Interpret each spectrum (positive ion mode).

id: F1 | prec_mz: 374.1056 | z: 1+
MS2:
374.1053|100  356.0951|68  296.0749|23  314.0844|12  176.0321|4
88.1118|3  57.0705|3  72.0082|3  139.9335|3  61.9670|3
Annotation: C13H21NNaO10+; most likely C13H21NO10 as [M+Na]+. No structure assigned. Class: Organooxygen compounds. Eluted at 188 s.
Peak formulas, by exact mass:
m/z 57.0705 C4H9+
m/z 72.0082 C2H2NO2+
m/z 88.1118 C5H14N+
m/z 176.0321 C7H7NNaO3+
m/z 296.0749 C11H15NNaO7+
m/z 314.0844 C11H17NNaO8+
m/z 356.0951 C13H19NNaO9+
m/z 374.1053 C13H21NNaO10+ precursor
Candidates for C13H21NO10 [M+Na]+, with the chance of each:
N-Acetyl-9-O-acetylneuraminic acid, CC(=O)NC1C(O)CC(O)(C(=O)O)OC1C(O)C(O)COC(C)=O, p=0.21
CC(=O)NC1C(OC(C)=O)CC(O)(C(=O)O)OC1C(O)C(O)CO, p=0.18
7-O-Acetyl-N-acetylneuraminic acid, CC(=O)NC1C(O)CC(O)(C(=O)O)OC1C(OC(C)=O)C(O)CO, p=0.11
CC(=O)N(C(C)=O)C1C(O)CC(O)(C(=O)O)OC1C(O)C(O)CO, p=0.04
other, p=0.46

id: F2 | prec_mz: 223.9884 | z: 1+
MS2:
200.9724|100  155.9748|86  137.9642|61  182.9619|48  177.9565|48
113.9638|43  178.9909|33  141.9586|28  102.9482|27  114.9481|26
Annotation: Likely inorganic or metal-containing ion. Eluted at 187 s.

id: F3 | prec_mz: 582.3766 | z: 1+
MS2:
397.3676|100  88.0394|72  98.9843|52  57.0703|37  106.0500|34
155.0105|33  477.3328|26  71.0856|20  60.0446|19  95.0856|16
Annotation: Tentatively the lipid LPS 22:0 (C28H56NO9P, [M+H]+). Eluted at 185 s.
Peak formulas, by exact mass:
m/z 57.0703 C4H9+
m/z 60.0446 C2H6NO+
m/z 71.0856 C5H11+
m/z 88.0394 C3H6NO2+
m/z 95.0856 C7H11+
m/z 98.9843 H4O4P+
m/z 106.0500 C3H8NO3+
m/z 155.0105 C3H8O5P+
m/z 397.3676 C25H49O3+
m/z 477.3328 C25H50O6P+

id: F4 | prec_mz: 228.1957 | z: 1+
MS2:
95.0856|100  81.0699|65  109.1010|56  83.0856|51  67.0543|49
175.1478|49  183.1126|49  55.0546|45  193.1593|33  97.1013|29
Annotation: C13H26NO2+; most likely C13H25NO2 as [M+H]+. No structure assigned. Eluted at 193 s.
Peak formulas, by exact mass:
m/z 55.0546 C4H7+
m/z 67.0543 C5H7+
m/z 81.0699 C6H9+
m/z 83.0856 C6H11+
m/z 95.0856 C7H11+
m/z 97.1013 C7H13+
m/z 109.1010 C8H13+
m/z 175.1478 C13H19+
m/z 193.1593 C13H21O+
Candidates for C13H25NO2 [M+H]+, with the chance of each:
13-aminotridec-8-enoic acid, NCCCCC=CCCCCCCC(=O)O, p=0.42
other, p=0.58

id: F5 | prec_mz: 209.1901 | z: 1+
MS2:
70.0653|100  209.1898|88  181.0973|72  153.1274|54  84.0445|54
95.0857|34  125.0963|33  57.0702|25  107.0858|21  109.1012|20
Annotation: Mass differences fit C4H8 to 153.1274. By mass alone: 153.1274 C10H17O+, 125.0963 C8H13O+, 109.1012 C8H13+, 107.0858 C8H11+, 95.0857 C7H11+, 57.0702 C4H9+. No confident formula. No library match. Eluted at 184 s.

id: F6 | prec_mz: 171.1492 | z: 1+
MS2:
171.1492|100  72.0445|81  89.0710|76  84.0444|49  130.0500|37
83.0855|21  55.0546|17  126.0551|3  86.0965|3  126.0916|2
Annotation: C9H19N2O+; most likely C9H18N2O as [M+H]+. No structure assigned. Eluted at 188 s.
Peak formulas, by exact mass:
m/z 55.0546 C4H7+
m/z 72.0445 C3H6NO+
m/z 83.0855 C6H11+
m/z 84.0444 C4H6NO+
m/z 89.0710 C3H9N2O+
m/z 171.1492 C9H19N2O+ precursor

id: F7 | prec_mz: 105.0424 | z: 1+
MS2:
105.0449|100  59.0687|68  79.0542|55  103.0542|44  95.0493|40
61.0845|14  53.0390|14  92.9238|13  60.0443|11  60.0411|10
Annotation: The ion is C4H6N2Na+. This ion alone may not settle the call. Eluted at 182 s.

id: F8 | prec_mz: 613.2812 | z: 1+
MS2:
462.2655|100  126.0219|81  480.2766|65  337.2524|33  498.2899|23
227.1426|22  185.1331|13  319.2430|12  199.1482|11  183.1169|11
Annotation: [M+NH4]+ of C26H45NO10S2; a weak lead is 3-Sulfocholyltaurine, CC(CCC(=O)NCCS(=O)(=O)O)C1CCC2C3C(O)CC4CC(OS(=O)(=O)O)CCC4(C)C3CC(O)C12C or something close to it. Class: Steroids and steroid derivatives. Eluted at 186 s.
Peak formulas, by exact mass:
m/z 126.0219 C2H8NO3S+
m/z 183.1169 C14H15+
m/z 185.1331 C14H17+
m/z 199.1482 C15H19+
m/z 227.1426 C16H19O+
m/z 319.2430 C24H31+
Candidates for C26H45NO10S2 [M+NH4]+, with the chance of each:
3-Sulfocholyltaurine, CC(CCC(=O)NCCS(=O)(=O)O)C1CCC2C3C(O)CC4CC(OS(=O)(=O)O)CCC4(C)C3CC(O)C12C, p=0.13
CC(CCC(=O)NCCS(=O)(=O)O)C1CCC2C3C(OS(=O)(=O)O)CC4CC(O)CCC4(C)C3CC(O)C12C, p=0.13
other, p=0.74

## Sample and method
Instrument: Q Exactive
Run type: blank
Method: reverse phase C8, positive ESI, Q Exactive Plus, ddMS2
Title: Mice GIMap Large-Intestine Positive
